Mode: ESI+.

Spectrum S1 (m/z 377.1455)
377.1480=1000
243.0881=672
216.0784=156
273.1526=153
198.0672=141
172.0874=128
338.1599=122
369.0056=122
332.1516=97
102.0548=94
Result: Tentatively Riboflavin, Cc1cc2nc3c(=O)[nH]c(=O)nc-3n(CC(O)C(O)C(O)CO)c2cc1C (C17H20N4O6, [M+H]+). Likely class: Pteridines and derivatives. Observed at 1.9 min.
Annotated peaks: 102.0548 C4H8NO2+; 172.0874 C10H10N3+; 198.0672 C11H8N3O+; 216.0784 C13H12O3+•; 243.0881 C12H11N4O2+; 377.1480 precursor
Candidates for C17H20N4O6 [M+H]+, with the chance of each: Riboflavin, Cc1cc2nc3c(=O)[nH]c(=O)nc-3n(CC(O)C(O)C(O)CO)c2cc1C (56%); Cc1ccc2c(nc3c(=O)[nH]c(=O)nc-3n2CC(O)C(O)C(O)CO)c1C (7%); not listed (37%)

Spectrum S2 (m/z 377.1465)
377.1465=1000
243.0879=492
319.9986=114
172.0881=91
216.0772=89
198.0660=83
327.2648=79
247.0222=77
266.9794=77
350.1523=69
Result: Tentatively Riboflavin, Cc1cc2nc3c(=O)[nH]c(=O)nc-3n(CC(O)C(O)C(O)CO)c2cc1C (C17H20N4O6, [M+H]+). Likely class: Pteridines and derivatives. Observed at 1.9 min.
Annotated peaks: 198.0660 C11H8N3O+; 216.0772 C11H10N3O2+; 243.0879 C12H11N4O2+; 377.1465 precursor
Candidates for C17H20N4O6 [M+H]+, with the chance of each: Riboflavin, Cc1cc2nc3c(=O)[nH]c(=O)nc-3n(CC(O)C(O)C(O)CO)c2cc1C (56%); Cc1ccc2c(nc3c(=O)[nH]c(=O)nc-3n2CC(O)C(O)C(O)CO)c1C (8%); not listed (36%)

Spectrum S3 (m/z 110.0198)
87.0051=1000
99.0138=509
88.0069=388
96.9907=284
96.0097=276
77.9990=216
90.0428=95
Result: Likely magnesium adduct ion: MgC2H7O2Na+. A better scan would help confirm this. Observed at 1.9 min.

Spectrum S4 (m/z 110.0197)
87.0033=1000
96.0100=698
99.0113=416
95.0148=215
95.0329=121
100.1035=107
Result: Likely magnesium adduct ion: MgC2H7O2Na+. A better scan would help confirm this. Observed at 1.9 min.

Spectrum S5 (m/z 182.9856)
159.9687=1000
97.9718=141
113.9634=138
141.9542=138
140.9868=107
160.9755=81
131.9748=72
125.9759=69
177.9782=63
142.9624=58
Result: Reads as inorganic or metal-containing ion. Observed at 2.3 min.

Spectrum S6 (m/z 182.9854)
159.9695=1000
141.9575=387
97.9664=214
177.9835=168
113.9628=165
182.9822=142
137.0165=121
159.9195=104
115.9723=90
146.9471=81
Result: Reads as inorganic or metal-containing ion. Observed at 2.3 min.

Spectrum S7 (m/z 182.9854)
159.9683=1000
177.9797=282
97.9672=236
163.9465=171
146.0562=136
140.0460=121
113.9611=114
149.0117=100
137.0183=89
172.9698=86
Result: Reads as inorganic or metal-containing ion. Observed at 2.4 min.

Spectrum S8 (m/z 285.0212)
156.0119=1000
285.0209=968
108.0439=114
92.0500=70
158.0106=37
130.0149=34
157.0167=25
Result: Tentatively Sulfachloropyridazine, Nc1ccc(S(=O)(=O)Nc2ccc(Cl)nn2)cc1 (C10H9ClN4O2S, [M+H]+). Likely class: Benzene and substituted derivatives. Observed at 2.4 min.
Annotated peaks: 92.0500 C6H6N+; 108.0439 C6H6NO+; 156.0119 C6H6NO2S+; 285.0209 precursor
Candidates for C10H9ClN4O2S [M+H]+, with the chance of each: Sulfachloropyridazine, Nc1ccc(S(=O)(=O)Nc2ccc(Cl)nn2)cc1 (61%); Sulfaclozine, Nc1ccc(S(=O)(=O)Nc2cncc(Cl)n2)cc1 (4%); not listed (35%)

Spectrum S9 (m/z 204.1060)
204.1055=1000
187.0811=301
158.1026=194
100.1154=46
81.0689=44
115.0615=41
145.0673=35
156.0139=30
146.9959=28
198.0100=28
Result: Ion formula probably C9H18NO2S+. This spectrum alone may not be enough to confirm it. Observed at 2.4 min.

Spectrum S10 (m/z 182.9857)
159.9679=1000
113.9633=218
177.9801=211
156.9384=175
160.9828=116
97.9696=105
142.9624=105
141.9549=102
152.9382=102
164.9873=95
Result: Reads as inorganic or metal-containing ion. Observed at 2.4 min.

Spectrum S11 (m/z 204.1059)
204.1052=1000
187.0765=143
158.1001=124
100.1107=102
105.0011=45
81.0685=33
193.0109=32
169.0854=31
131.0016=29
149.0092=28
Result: Ion formula probably C9H18NO2S+. This spectrum alone may not be enough to confirm it. Observed at 2.4 min.

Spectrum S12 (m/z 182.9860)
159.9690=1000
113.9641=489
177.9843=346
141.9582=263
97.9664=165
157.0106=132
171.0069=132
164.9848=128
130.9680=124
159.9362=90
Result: Reads as inorganic or metal-containing ion. Observed at 2.5 min.

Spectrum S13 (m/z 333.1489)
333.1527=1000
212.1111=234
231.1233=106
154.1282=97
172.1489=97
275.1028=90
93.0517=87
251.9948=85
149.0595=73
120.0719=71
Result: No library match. No confident formula. Observed at 2.6 min.

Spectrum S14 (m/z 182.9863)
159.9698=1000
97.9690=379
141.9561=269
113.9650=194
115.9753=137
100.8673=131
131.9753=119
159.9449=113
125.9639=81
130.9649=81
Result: Reads as inorganic or metal-containing ion. Observed at 2.6 min.

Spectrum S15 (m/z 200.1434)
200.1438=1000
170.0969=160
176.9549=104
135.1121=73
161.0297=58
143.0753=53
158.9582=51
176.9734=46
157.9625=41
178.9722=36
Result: Ion formula probably C14H18N+. Observed at 2.8 min.

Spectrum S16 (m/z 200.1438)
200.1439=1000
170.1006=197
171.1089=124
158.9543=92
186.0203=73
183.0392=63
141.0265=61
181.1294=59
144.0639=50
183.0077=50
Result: Ion formula probably C14H18N+. A better scan would help confirm this. Observed at 2.9 min.

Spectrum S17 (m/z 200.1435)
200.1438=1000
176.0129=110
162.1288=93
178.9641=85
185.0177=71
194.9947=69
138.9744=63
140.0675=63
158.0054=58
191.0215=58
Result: Ion formula probably C14H18N+. A better scan would help confirm this. Observed at 2.9 min.

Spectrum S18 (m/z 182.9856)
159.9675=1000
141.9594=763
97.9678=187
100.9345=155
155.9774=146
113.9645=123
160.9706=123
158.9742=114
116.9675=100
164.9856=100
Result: Reads as inorganic or metal-containing ion. Observed at 2.9 min.

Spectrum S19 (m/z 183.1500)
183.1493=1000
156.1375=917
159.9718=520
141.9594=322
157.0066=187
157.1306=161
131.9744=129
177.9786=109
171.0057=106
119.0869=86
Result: Composition C10H19N2O+; not identified further. A better scan would help confirm this. Observed at 3.0 min.

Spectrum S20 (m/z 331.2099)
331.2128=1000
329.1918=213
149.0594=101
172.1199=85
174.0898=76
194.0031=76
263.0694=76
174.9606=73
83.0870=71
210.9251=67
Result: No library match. No confident formula. Observed at 3.1 min.

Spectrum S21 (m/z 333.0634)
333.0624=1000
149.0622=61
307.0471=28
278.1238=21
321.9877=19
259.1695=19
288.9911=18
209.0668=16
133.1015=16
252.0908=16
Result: Composition C12H14N4NaO4S+; not identified further. Another ion of the same compound would help confirm this. Observed at 3.2 min.

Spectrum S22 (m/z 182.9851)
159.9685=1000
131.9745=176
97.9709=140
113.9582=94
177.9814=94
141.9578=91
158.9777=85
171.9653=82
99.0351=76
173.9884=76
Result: Reads as inorganic or metal-containing ion. Observed at 3.3 min.

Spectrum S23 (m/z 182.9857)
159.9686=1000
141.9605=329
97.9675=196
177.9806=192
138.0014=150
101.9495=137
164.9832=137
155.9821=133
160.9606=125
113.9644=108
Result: Reads as inorganic or metal-containing ion. Observed at 3.5 min.

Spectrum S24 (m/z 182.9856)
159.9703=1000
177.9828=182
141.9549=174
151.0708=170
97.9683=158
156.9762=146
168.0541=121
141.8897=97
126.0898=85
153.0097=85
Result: Reads as inorganic or metal-containing ion. Observed at 3.5 min.

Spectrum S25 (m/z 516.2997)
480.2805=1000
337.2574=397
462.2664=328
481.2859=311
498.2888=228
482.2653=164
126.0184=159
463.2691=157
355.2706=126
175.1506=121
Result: Ion C26H46NO7S+, likely [M+H]+ of C26H45NO7S; structure open. Observed at 3.6 min.

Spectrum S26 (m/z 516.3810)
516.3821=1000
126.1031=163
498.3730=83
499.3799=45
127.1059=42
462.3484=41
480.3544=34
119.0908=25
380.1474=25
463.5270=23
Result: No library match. No confident formula. Neutral losses: 3 H2O to 462.3484. Observed at 4.1 min.

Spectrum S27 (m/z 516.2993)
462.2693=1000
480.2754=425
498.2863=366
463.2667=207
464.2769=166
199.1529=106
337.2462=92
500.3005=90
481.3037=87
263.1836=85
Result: Composition C26H46NO7S+; not identified further. Observed at 4.2 min.

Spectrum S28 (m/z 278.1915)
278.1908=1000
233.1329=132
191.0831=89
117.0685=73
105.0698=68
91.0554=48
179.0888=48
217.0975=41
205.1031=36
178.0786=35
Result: Ion formula probably C20H24N+. A better scan would help confirm this. Observed at 4.3 min.

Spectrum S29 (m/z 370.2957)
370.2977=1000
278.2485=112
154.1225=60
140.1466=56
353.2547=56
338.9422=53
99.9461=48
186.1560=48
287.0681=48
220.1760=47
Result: Ion formula probably C21H40NO4+. Observed at 4.5 min.

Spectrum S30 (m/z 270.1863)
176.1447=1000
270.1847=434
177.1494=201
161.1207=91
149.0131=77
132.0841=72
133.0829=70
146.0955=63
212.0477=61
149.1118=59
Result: Ion formula probably C18H24NO+. A better scan would help confirm this. Observed at 4.5 min.

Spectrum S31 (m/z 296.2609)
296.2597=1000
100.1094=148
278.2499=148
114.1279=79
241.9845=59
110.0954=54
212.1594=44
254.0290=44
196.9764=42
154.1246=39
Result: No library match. No confident formula. Neutral losses: H2O to 278.2499. Observed at 4.6 min.

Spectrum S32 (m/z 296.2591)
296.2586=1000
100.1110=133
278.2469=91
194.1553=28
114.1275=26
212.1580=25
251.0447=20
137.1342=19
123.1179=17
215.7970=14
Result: Composition C18H34NO2+; not identified further. Observed at 4.6 min.

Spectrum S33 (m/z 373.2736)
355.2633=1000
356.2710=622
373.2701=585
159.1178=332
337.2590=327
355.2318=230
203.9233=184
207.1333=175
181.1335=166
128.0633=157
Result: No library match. No confident formula. Neutral losses: H2O to 355.2633. Observed at 4.7 min.

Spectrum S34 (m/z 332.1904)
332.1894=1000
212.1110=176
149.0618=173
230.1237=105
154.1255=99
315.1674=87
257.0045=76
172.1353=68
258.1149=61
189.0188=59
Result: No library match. No confident formula. Observed at 4.7 min.

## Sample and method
Source: Mus musculus
MS platform: Bruker impact HD (Q-TOF)
Material: maternal small intestine
Time: embryonic day 17.5
Title: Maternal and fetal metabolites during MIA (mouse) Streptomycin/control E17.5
